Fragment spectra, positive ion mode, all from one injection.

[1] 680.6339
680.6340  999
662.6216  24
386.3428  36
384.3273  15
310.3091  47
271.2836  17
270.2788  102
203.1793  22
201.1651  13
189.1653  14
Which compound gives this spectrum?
Unknown. It comes off at 11.1 min.

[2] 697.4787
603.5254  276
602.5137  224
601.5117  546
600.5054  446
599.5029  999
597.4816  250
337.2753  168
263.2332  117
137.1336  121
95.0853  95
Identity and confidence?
Tentative composition C39H70O8P+. This scan alone may not settle the call. It comes off at 9.1 min.

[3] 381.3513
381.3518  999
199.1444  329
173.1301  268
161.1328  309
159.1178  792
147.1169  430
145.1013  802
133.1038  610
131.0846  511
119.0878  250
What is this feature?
Fragments with one fitting formula: 161.1328 C12H17+, 159.1178 C12H15+, 147.1169 C11H15+, 145.1013 C11H13+. It comes off at 9.5 min.

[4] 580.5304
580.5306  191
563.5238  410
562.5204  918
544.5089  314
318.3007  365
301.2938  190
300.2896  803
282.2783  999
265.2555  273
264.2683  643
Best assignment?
Ion formula C36H70NO4+; adduct and structure open. It comes off at 10.7 min.

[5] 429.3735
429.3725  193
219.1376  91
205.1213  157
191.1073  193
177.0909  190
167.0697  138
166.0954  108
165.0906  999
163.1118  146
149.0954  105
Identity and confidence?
Likely formula C29H48O2 ([M+H]+, ion C29H49O2+). Class: Prenol lipids. This scan alone may not settle the call. It comes off at 10.7 min.
Peaks:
- 163.1118 C11H15O+
- 165.0906 C10H13O2+
- 177.0909 C11H13O2+
- 191.1073 C12H15O2+
- 429.3725 precursor
Structure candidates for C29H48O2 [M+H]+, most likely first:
- Cc1c(C)c2c(c(C)c1O)CCC(C)(C=CCC(C)CCCC(C)CCCC(C)C)O2: 17%
- Cc1c(C)c2c(c(C)c1O)CCC(C)(CCCC(C)CCCC(C)CCC1CC1C)O2: 5%
- C=C(C)C(CCC(C)CCCC(C)C)CCC1(C)CCc2c(C)c(O)c(C)c(C)c2O1: 4%
- CCCCCCCCCCCCCC=CCC1(C)CCc2c(C)c(O)c(C)c(C)c2O1: 3%
- other: 71%

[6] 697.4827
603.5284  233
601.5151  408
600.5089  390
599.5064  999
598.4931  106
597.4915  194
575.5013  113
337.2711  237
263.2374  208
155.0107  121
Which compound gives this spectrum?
Likely formula C39H69O8P ([M+H]+, ion C39H70O8P+). Class: Glycerophospholipids. This scan alone may not settle the call. It comes off at 9.1 min.
Peaks:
- 155.0107 C3H8O5P+
- 263.2374 C18H31O+
- 597.4915 C39H65O4+
- 599.5064 C39H67O4+

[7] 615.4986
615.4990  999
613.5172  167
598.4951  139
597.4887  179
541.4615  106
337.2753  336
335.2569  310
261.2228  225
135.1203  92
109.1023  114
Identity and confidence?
Tentative composition C39H67O5+. It comes off at 10.5 min.

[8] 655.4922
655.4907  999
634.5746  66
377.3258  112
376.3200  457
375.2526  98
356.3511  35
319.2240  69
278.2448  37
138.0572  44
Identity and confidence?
Tentative composition C39H68NaO6+. This scan alone may not settle the call. It comes off at 10.9 min.
Peaks:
- 375.2526 C21H36NaO4+
- 655.4907 precursor

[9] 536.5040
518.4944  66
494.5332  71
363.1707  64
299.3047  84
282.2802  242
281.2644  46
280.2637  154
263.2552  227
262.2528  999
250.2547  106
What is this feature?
Tentatively the lipid Cer 34:2;O2 (C34H65NO3, [M+H]+). It comes off at 11.0 min.
Peaks:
- 250.2547 C17H32N+
- 262.2528 C18H32N+
- 280.2637 C18H34NO+
- 282.2802 C18H36NO+
- 518.4944 C34H64NO2+

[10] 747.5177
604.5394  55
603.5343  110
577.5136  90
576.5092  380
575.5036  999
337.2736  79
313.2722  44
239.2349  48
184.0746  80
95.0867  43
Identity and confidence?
Tentative composition C40H76O10P+. This ion alone may not settle the call. It comes off at 10.1 min.
Peaks:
- 95.0867 C7H11+
- 337.2736 C21H37O3+
- 575.5036 C37H67O4+
- 603.5343 C39H71O4+

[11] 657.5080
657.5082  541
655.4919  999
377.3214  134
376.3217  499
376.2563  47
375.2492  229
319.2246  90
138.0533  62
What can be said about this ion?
Tentative composition C39H70NaO6+. This scan alone may not settle the call. It comes off at 10.8 min.

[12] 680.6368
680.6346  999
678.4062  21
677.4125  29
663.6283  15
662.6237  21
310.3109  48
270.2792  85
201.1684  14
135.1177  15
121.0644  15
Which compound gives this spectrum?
Fragments with one fitting formula: 135.1177 C10H15+. It comes off at 11.0 min.

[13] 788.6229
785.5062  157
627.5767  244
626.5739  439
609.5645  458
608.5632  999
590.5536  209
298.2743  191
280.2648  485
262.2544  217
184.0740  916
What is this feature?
Mass differences fit C6H10O5 to 626.5739, C6H12O6 to 608.5632. It comes off at 10.8 min.

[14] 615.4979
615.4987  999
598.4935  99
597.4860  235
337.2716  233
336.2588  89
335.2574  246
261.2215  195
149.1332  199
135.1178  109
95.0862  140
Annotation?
Ion formula C39H67O5+; adduct and structure open. This scan alone may not settle the call. It comes off at 10.0 min.

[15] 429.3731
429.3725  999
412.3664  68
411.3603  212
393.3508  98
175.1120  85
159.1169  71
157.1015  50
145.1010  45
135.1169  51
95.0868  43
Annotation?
Likely formula C29H48O2 ([M+H]+, ion C29H49O2+). Class: Steroids and steroid derivatives. This scan alone may not settle the call. It comes off at 10.0 min.
Peaks:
- 95.0868 C7H11+
- 135.1169 C10H15+
- 145.1010 C11H13+
- 157.1015 C12H13+
- 159.1169 C12H15+
- 175.1120 C12H15O+
- 429.3725 precursor
Structure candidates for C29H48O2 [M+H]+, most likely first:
- CCC(CCC(C)C1CCC2C3C(=O)C=C4CC(O)CCC4(C)C3CCC12C)C(C)C: 32%
- CCC(CCC(C)C1CCC2C3CC(O)=C4CC(=O)CCC4(C)C3CCC12C)C(C)C: 14%
- CCC(CCC(C)C1CCC2C3C(C=O)=C4CC(O)CCC4(C)C3CCC12C)C(C)C: 9%
- CCC(CCC(C)C1CCC2C3C(=O)C(=O)C4CCCCC4(C)C3CCC12C)C(C)C: 4%
- other: 41%

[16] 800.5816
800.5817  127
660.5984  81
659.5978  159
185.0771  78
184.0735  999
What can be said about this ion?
Probably PC 36:3;O, C44H82NO9P, as [M+H]+. It comes off at 9.4 min.
Peaks:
- 184.0735 C5H15NO4P+
- 659.5978 C43H79O4+
- 800.5817 precursor

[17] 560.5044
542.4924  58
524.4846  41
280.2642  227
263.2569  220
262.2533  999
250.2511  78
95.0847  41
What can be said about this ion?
Tentatively the lipid Cer 36:4;O2 (C36H65NO3, [M+H]+). It comes off at 10.7 min.
Peaks:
- 262.2533 C18H32N+
- 280.2642 C18H34NO+
- 524.4846 C36H62NO+

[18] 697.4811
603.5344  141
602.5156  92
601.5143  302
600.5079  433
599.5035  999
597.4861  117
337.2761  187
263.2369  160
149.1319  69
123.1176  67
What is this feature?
Tentatively the lipid PA 36:4 (C39H69O8P, [M+H]+). This scan alone may not settle the call. It comes off at 9.4 min.
Peaks:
- 123.1176 C9H15+
- 263.2369 C18H31O+
- 337.2761 C21H37O3+
- 599.5035 C39H67O4+

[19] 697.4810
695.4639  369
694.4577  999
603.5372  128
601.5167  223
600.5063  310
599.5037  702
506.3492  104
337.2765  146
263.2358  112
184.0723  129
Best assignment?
Tentative composition C39H70O8P+. This scan alone may not settle the call. It comes off at 9.6 min.

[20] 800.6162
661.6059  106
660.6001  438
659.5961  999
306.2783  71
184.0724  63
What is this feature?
Ion formula C45H87NO8P+; adduct and structure open. It comes off at 8.7 min.

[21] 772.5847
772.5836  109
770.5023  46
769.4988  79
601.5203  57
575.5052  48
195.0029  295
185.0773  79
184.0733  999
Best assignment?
Tentative composition C43H83NO8P+. It comes off at 10.1 min.
Peaks:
- 184.0733 C5H15NO4P+
- 575.5052 C37H67O4+
- 601.5203 C39H69O4+
- 772.5836 precursor

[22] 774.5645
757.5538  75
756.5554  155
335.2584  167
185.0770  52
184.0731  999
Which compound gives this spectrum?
Likely formula C42H80NO9P ([M+H]+, ion C42H81NO9P+). It comes off at 9.6 min.
Peaks:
- 184.0731 C5H15NO4P+
- 335.2584 C21H35O3+
- 756.5554 C42H79NO8P+

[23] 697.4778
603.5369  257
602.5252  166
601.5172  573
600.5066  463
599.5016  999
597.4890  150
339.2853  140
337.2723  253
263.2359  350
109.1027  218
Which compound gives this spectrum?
Tentative composition C39H70O8P+. This scan alone may not settle the call. It comes off at 9.2 min.

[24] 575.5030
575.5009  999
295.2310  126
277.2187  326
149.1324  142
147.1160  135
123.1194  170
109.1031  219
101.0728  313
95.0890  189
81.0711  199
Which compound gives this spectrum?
Fragments with one fitting formula: 149.1324 C11H17+. It comes off at 9.8 min.

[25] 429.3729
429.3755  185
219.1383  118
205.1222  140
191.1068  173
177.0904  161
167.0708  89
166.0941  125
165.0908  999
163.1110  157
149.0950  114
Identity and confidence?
Ion formula C29H49O2+; adduct and structure open. This scan alone may not settle the call. It comes off at 10.6 min.
Peaks:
- 165.0908 C10H13O2+
- 191.1068 C12H15O2+
- 205.1222 C13H17O2+
- 219.1383 C14H19O2+
- 429.3755 precursor

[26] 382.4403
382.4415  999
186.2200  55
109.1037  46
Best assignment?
Tentative composition C26H56N+. This scan alone may not settle the call. It comes off at 9.5 min.

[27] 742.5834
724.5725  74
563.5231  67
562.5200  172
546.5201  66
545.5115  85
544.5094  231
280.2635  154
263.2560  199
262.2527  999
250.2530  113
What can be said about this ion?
Ion formula C42H80NO9+; adduct and structure open. It comes off at 10.5 min.

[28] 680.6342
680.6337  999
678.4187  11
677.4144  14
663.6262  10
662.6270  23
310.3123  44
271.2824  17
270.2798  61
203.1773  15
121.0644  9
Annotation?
Formula candidates: C46H82NO2+ (29% of fragment height). If C46H82NO2+: assigned ions: 662.6270 C46H80NO+, 310.3123 C20H40NO+, 270.2798 C17H36NO+, 121.0644 C8H9O+. Mass differences fit H2O to 662.6270. It comes off at 11.0 min.

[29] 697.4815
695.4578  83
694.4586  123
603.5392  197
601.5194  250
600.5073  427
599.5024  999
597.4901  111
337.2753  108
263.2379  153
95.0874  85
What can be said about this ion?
Ion formula C39H70O8P+; adduct and structure open. This scan alone may not settle the call. It comes off at 9.5 min.

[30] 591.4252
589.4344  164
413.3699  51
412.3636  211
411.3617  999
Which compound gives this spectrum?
Likely formula C35H58O7 ([M+H]+, ion C35H59O7+). It comes off at 8.5 min.

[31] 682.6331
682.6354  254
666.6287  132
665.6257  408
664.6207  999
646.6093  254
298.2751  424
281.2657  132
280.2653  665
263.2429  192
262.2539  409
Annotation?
Tentative composition C42H84NO5+. This scan alone may not settle the call. It comes off at 10.1 min.

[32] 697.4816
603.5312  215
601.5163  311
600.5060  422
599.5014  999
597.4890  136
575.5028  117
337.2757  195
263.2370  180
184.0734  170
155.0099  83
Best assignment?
Ion formula C39H70O8P+; adduct and structure open. This scan alone may not settle the call. It comes off at 9.9 min.

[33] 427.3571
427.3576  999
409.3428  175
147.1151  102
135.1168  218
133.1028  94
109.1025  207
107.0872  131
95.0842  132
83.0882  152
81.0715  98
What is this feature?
Tentative composition C29H47O2+. This scan alone may not settle the call. It comes off at 9.8 min.

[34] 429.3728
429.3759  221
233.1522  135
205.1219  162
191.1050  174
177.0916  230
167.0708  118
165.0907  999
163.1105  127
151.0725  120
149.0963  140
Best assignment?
Ion formula C29H49O2+; adduct and structure open. This scan alone may not settle the call. It comes off at 10.6 min.
Peaks:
- 149.0963 C10H13O+
- 165.0907 C10H13O2+
- 177.0916 C11H13O2+
- 429.3759 precursor

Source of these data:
Source given for the study: food metagenome
Mass spectrometer: maXis
Run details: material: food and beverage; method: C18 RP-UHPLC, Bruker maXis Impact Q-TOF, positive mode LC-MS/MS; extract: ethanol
Title: Global Foodomics dataset 3500
Keywords: food
